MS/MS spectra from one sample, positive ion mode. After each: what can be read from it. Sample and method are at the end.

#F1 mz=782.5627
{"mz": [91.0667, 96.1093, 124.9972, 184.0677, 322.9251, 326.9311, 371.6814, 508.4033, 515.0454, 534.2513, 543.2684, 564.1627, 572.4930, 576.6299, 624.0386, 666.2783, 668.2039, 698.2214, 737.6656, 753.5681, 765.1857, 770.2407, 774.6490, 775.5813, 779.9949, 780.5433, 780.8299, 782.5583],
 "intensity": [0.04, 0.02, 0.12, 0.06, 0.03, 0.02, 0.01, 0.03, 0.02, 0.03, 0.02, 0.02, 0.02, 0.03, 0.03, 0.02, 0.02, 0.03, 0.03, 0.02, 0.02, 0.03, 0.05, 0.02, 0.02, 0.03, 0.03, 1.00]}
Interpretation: Best ion formula, uncertain: C44H81NO8P+. RT = 17.7 min

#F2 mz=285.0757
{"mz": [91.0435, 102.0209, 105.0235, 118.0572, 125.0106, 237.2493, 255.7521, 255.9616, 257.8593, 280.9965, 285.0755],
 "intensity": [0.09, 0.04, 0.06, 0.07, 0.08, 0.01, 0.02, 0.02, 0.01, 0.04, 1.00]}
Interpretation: No confident formula. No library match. RT = 18.3 min

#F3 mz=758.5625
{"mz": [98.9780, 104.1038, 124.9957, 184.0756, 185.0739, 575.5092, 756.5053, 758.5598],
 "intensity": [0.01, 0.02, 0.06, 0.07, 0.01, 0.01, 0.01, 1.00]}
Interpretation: Probably PC 34:2, C42H80NO8P, as [M+H]+. RT = 16.8 min

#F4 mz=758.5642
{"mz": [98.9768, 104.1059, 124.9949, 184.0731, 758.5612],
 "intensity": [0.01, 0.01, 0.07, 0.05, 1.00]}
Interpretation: Composition C42H81NO8P+; not identified further. RT = 17.5 min

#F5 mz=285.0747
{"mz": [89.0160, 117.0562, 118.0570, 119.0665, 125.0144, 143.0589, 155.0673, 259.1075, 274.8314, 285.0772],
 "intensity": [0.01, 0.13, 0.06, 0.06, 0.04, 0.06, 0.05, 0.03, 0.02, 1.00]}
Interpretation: No confident formula. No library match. RT = 17.3 min

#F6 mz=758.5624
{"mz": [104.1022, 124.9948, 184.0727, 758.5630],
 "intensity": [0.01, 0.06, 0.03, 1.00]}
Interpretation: Composition C42H81NO8P+; not identified further. RT = 16.6 min

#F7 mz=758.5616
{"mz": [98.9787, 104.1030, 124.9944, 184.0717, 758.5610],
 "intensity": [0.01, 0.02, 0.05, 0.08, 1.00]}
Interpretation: Probably PC 34:2, C42H80NO8P, as [M+H]+. RT = 16.7 min

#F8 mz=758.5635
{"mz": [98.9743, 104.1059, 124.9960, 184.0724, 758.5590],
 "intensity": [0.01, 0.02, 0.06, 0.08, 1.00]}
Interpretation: Probably PC 34:2, C42H80NO8P, as [M+H]+. Confidence 0.83. RT = 17.4 min.
Assigned peaks: 758.5590 C42H81NO8P+ precursor; 184.0724 C5H15NO4P+; 104.1059 C5H14NO+

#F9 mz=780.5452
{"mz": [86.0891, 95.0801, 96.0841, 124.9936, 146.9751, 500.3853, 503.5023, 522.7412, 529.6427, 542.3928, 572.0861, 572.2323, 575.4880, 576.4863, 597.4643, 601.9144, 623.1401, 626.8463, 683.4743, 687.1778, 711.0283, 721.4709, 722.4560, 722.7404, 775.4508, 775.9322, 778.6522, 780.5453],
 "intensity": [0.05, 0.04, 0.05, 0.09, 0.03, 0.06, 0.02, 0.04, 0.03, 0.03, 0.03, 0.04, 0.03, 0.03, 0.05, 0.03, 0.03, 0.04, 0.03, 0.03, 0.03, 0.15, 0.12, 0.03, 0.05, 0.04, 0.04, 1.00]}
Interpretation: Composition C42H80NNaO8P+; not identified further. This ion alone may not settle the call. RT = 17.0 min

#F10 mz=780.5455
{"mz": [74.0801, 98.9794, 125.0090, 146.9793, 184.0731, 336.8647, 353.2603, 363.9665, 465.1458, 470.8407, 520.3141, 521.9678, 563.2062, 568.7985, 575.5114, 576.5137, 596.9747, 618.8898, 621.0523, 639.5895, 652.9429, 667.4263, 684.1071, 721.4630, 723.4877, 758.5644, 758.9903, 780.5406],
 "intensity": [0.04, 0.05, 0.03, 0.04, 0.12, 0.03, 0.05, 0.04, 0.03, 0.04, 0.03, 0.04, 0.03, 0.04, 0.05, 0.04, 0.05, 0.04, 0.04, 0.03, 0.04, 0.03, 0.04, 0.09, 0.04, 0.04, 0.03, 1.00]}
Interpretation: Composition C42H80NNaO8P+; not identified further. This ion alone may not settle the call. RT = 18.8 min

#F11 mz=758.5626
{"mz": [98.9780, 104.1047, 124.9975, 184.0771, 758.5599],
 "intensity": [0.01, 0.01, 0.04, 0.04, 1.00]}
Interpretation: Best ion formula, uncertain: C42H81NO8P+. A better scan would help confirm this. RT = 17.0 min

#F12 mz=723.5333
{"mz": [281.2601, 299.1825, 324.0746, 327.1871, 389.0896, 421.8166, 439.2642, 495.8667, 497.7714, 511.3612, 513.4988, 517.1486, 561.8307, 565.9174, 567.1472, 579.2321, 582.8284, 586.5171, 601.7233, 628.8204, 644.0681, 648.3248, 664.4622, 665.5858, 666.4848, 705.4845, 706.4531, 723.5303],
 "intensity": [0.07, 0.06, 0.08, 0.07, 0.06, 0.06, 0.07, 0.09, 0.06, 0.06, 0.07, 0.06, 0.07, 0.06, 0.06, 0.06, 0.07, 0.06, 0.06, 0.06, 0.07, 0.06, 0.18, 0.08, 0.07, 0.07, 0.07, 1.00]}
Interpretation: Neutral losses: C3H9N to 664.4622. No confident formula. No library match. RT = 16.6 min

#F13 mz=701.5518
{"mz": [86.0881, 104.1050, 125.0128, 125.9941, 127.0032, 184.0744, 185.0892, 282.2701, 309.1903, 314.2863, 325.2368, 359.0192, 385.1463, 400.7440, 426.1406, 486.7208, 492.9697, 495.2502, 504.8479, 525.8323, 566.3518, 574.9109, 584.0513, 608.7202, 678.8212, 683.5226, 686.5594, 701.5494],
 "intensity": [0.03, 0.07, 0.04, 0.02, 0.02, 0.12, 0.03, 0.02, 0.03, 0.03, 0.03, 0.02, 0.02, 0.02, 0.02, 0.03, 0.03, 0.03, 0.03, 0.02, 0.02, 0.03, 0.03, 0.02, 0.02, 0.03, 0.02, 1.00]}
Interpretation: Best ion formula, uncertain: C39H78N2O6P+. A better scan would help confirm this. RT = 17.0 min

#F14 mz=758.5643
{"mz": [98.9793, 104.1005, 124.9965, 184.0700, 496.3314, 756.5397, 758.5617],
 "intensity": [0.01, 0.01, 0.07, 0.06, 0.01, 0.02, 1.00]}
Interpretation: Best ion formula, uncertain: C42H81NO8P+. A better scan would help confirm this. RT = 18.3 min

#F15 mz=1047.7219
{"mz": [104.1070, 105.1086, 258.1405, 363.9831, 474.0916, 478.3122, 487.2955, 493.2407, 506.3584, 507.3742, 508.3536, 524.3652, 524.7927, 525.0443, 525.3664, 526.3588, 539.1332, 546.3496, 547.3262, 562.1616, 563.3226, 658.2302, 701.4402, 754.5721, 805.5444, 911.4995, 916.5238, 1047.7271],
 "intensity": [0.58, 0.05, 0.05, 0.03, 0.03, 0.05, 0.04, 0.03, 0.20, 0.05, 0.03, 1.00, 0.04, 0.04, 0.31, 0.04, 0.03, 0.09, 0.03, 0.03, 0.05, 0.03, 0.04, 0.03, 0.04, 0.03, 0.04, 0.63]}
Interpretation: Composition C52H109N2O14P2+; not identified further. A better scan would help confirm this. RT = 17.2 min

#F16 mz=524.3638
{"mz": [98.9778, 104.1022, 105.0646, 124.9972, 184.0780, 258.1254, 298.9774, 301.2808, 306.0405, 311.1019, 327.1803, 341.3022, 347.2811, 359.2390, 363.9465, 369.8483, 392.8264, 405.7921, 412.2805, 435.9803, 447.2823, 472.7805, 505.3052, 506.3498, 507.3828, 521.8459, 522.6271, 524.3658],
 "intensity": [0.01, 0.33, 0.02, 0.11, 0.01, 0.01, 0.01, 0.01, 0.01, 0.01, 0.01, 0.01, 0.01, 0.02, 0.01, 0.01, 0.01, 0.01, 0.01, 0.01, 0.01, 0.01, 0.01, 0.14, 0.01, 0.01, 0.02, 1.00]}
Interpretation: Composition C26H55NO7P+; not identified further. RT = 17.4 min

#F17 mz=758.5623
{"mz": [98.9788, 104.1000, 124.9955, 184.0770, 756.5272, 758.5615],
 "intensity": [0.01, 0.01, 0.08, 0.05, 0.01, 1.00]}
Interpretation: Best ion formula, uncertain: C42H81NO8P+. A better scan would help confirm this. RT = 16.7 min

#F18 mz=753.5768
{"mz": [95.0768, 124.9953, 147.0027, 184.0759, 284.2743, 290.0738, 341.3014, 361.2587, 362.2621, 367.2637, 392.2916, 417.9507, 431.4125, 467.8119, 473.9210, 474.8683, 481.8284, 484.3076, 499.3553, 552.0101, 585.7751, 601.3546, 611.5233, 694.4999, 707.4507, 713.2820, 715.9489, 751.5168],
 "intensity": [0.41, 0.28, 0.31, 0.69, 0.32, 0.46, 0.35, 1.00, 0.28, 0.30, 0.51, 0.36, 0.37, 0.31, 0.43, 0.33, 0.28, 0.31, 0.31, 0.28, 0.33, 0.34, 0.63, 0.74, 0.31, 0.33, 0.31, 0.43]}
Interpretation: Best ion formula, uncertain: C41H83N2NaO6P+. This ion alone may not settle the call. RT = 18.3 min

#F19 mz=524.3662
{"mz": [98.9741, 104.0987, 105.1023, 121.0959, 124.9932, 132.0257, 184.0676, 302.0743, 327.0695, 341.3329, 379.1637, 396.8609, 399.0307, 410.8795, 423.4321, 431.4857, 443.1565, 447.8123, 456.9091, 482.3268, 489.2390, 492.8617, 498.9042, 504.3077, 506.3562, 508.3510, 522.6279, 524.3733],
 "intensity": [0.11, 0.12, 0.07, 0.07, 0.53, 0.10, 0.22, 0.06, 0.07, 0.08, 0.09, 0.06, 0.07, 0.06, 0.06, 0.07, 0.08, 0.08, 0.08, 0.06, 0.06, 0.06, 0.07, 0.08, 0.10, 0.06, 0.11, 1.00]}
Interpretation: Composition C26H55NO7P+; not identified further. A better scan would help confirm this. RT = 16.8 min

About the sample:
Organism: Homo sapiens
Instrument: micrOTOF-Q II
This injection: method: reverse phase C18, ESI positive, micrOTOF-Q II; clinical group: COVID-19 (SARS-CoV-2), hospitalized; extract: acetonitrile-methanol (1:1); material: blood
Study: Randomized clinical trial for the treatment of moderate to severe cases of the disease caused by the new coronavirus-2019 with chloroquine and placebo versus chloroquine and colchicine
Repository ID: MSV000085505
